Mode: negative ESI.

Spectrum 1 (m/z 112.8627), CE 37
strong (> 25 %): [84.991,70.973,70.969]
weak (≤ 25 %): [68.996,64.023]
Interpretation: Reads as inorganic or metal-containing ion. (p = 0.80) The spectrum may be mixed. It comes off at 2.6 min.

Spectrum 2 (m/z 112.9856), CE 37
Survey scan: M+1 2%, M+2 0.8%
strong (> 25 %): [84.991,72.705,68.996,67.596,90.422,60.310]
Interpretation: Tentative composition C2F3O2-. Possibly formed in the source. Much of the strong signal is not assigned to this ion. It comes off at 2.6 min.

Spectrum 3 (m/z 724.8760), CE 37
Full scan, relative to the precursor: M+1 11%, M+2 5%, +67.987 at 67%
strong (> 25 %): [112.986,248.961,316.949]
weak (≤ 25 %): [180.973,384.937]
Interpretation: Probably not a sample metabolite as such: salt cluster ion, C11H7O18F6Na8-. (p = 0.87). It comes off at 2.5 min.

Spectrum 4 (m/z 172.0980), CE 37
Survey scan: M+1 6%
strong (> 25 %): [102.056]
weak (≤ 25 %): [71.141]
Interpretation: Likely formula C8H15NO3 ([M-H]-, ion C8H14NO3-). (p = 0.98). It comes off at 2.7 min.
Peak assignments: 102.056: C4H8NO2- loss of C4H6O

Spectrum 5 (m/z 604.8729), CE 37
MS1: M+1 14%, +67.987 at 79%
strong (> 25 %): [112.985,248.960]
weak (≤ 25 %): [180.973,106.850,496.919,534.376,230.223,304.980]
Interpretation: Reads as inorganic or metal-containing ion. (p = 0.80). It comes off at 2.5 min.

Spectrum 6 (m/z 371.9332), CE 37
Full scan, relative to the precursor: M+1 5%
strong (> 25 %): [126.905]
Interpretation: Reads as inorganic or metal-containing ion. (p = 0.65). It comes off at 2.6 min.

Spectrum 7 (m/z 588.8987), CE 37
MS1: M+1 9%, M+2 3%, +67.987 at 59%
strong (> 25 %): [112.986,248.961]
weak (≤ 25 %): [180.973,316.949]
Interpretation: Reads as inorganic or metal-containing ion. (p = 0.80). It comes off at 2.5 min.

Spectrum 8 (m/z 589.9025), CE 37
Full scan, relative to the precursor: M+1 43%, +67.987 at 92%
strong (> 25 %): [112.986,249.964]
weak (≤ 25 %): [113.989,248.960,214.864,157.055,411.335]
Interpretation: Reads as inorganic or metal-containing ion. (p = 0.80). It comes off at 2.5 min.

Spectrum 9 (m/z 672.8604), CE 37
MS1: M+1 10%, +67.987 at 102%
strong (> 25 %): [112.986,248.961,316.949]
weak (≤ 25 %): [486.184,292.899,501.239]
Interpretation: Reads as inorganic or metal-containing ion. (p = 0.80). It comes off at 2.6 min.

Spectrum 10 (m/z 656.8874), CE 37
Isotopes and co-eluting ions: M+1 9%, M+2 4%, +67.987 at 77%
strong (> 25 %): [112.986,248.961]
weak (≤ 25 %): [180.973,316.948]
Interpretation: Reads as inorganic or metal-containing ion. (p = 0.80). It comes off at 2.5 min.

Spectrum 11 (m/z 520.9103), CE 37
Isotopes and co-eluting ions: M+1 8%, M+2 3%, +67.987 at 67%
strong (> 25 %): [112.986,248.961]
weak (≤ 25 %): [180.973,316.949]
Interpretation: Reads as inorganic or metal-containing ion. (p = 0.80). It comes off at 2.5 min.

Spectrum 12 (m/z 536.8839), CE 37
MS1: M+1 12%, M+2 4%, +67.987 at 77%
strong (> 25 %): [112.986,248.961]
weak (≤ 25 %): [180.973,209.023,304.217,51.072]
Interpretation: Reads as inorganic or metal-containing ion. (p = 0.80). It comes off at 2.5 min.

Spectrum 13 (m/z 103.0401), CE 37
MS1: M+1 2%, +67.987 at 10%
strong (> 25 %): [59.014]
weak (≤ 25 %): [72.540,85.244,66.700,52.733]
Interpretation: Composition C4H7O3-; not identified further. This scan alone may not settle the call. (p = 0.98). It comes off at 2.7 min.
Peak assignments: 59.014: C2H3O2- loss of C2H4O

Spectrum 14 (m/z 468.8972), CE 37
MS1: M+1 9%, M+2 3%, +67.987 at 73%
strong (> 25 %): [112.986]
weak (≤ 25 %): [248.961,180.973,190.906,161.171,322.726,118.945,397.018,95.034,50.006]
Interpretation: Probably not a sample metabolite as such: salt cluster ion, C7H3O10F6Na3K-. (p = 0.67). It comes off at 2.5 min.

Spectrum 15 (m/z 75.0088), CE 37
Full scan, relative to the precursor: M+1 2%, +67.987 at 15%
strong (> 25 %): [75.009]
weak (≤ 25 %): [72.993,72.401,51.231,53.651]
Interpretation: Composition C2H3O3-; not identified further. Possibly formed in the source. It comes off at 2.6 min.

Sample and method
Source: Mus musculus
Acquired on: Thermo Q Exactive Plus Orbitrap
This injection: genotype: wild type; material: primary hepatocytes; time: 60 min after glutamine; treatment: 5 mM glutamine resupply after glutamine-free medium; chromatography: Other; HILICpak VT50 2D column (150 mm x 2.0 mm, 5 µm particle size, Shodex, Japan)
Project: GLS2KO vs WT mouse hepatocytes
Accession: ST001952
